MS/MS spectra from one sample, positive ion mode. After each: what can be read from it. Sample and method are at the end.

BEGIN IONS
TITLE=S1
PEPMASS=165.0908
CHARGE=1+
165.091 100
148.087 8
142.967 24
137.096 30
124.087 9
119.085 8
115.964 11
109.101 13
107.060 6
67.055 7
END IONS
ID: [M+H]+ of C10H12O2; best candidate, uncertain: Duroquinone, CC1=C(C)C(=O)C(C)=C(C)C1=O. It comes off at 7.2 min.

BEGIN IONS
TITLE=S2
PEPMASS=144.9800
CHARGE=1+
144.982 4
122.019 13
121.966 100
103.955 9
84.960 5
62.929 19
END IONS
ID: Reads as inorganic or metal-containing ion. It comes off at 7.2 min.

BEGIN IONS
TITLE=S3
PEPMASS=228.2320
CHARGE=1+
228.232 100 C14H30NO+ precursor
95.085 3 C7H11+
71.086 3 C5H11+
60.045 17 C2H6NO+
57.070 3 C4H9+
52.068 2
END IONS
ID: Ion C14H30NO+, likely [M+H]+ of C14H29NO; structure open. It comes off at 7.2 min.
Structure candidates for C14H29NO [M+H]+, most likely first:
  6% N-dodecylacetamide, CCCCCCCCCCCCNC(C)=O
  3% N-dodecan-3-ylacetamide, CCCCCCCCCC(CC)NC(C)=O
  3% CC(=O)NCCCCCCCCCC(C)C (in silico)
  88% something else

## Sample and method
Source: Mus musculus
Instrument: Q Exactive
Study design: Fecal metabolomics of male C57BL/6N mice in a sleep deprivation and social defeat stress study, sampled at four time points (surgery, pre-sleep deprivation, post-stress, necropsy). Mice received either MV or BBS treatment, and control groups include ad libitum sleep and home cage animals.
Sample: treatment: BBS (control); strain: C57BL/6N; method: C18 reverse phase, positive mode, Q Exactive; time: surgery; sleep: ad libitum; latitude and longitude as deposited: 42.06 N, 87.67 W; material: stool; extract: methanol-water (1:1)
Dataset: ONR Primary - Stool
